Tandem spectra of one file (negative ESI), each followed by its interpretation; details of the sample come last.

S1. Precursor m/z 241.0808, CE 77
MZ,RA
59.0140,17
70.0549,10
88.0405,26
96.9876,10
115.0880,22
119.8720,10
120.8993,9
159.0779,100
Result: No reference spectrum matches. Formula: undetermined. Elutes at 9.1 min.

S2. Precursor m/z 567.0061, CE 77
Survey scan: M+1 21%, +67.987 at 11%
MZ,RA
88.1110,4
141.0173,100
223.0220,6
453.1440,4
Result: Probably not a sample metabolite as such: salt cluster ion, C12H21O16PNa5-. A better scan would help confirm this. Elutes at 9.1 min.

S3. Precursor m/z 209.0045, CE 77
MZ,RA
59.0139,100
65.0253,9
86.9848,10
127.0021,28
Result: Probably not a sample metabolite as such: salt cluster ion, C5H7O6Na2-. A better scan would help confirm this. Elutes at 9.1 min.

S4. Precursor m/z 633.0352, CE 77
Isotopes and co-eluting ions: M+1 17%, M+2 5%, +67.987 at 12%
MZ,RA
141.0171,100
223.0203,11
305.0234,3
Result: Probably not a sample metabolite as such: salt cluster ion, C16H24O16Na7-. Elutes at 9.1 min.

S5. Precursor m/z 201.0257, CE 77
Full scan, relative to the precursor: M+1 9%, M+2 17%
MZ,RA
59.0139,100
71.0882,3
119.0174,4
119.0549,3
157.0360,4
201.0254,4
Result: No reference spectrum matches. Tentative formulas, best first: C5H13O4S2-, score 0.22. Elutes at 9.2 min.

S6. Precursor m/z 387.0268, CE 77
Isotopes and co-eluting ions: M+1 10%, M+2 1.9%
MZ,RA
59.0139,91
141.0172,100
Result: Probably not a sample metabolite as such: salt cluster ion, C10H15O10Na4-. Elutes at 9.1 min.

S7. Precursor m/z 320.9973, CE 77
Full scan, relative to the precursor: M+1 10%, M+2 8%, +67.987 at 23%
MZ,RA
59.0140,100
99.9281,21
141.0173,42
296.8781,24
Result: Probably not a sample metabolite as such: salt cluster ion, C8H12O8Na2K-. A better scan would help confirm this. Elutes at 9.2 min.

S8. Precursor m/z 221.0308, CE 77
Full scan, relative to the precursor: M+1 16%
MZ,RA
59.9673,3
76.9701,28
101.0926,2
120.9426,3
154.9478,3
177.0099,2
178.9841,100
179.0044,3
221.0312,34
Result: Reads as inorganic or metal-containing ion. Elutes at 9.1 min.

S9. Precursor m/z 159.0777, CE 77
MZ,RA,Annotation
59.0140,28,C2H3O2- (loss of C4H8N2O)
72.0459,28,C3H6NO- (loss of C3H5NO2)
88.0407,90,C3H6NO2- (loss of C3H5NO)
88.9977,23,
115.0882,49,C5H11N2O- (loss of CO2)
159.0781,100,precursor
Result: Tentatively alanyl-L-alanine, CC(N)C(=O)NC(C)C(=O)O or a related isomer (C6H12N2O3, [M-H]-). Elutes at 9.1 min.
Chance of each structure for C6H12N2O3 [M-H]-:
- alanyl-L-alanine, CC(N)C(=O)NC(C)C(=O)O 0.53
- something else 0.47

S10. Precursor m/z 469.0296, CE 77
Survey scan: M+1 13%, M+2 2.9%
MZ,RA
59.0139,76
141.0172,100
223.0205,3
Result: Probably not a sample metabolite as such: salt cluster ion, C12H18O12Na5-. Elutes at 9.1 min.

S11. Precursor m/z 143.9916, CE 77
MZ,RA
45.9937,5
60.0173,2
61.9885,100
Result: Probably not a sample metabolite as such: salt cluster ion, C2H3NO5Na-. Elutes at 9.1 min.

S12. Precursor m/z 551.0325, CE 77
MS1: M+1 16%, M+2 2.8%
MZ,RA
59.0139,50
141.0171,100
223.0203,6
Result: Probably not a sample metabolite as such: salt cluster ion, C14H21O14Na6-. Elutes at 9.1 min.

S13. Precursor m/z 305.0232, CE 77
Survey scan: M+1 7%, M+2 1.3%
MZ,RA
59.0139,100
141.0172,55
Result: Probably not a sample metabolite as such: salt cluster ion, C8H12O8Na3-. Elutes at 9.1 min.

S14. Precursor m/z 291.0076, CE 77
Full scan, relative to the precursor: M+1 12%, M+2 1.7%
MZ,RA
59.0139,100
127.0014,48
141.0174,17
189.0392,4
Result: Ion formula C7H14Cl2N2O4P-; adduct and structure open. A better scan would help confirm this. Elutes at 9.1 min.

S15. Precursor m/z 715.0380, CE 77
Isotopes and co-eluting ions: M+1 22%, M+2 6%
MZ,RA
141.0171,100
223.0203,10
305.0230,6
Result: Probably not a sample metabolite as such: salt cluster ion, C18H27O18Na8-. Elutes at 9.1 min.

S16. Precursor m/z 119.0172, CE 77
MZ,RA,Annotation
59.9673,9,
60.9753,16,CHOS- (loss of C3H6O)
76.9702,60,CHO2S- (loss of C3H6)
94.9809,4,
101.0065,8,C4H5OS- (loss of H2O)
119.0172,100,precursor
Result: Best ion formula, uncertain: C4H7O2S-. Likely class: Sulfonyls. Elutes at 9.1 min.

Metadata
MS platform: Thermo Orbitrap Exploris 240
Preparation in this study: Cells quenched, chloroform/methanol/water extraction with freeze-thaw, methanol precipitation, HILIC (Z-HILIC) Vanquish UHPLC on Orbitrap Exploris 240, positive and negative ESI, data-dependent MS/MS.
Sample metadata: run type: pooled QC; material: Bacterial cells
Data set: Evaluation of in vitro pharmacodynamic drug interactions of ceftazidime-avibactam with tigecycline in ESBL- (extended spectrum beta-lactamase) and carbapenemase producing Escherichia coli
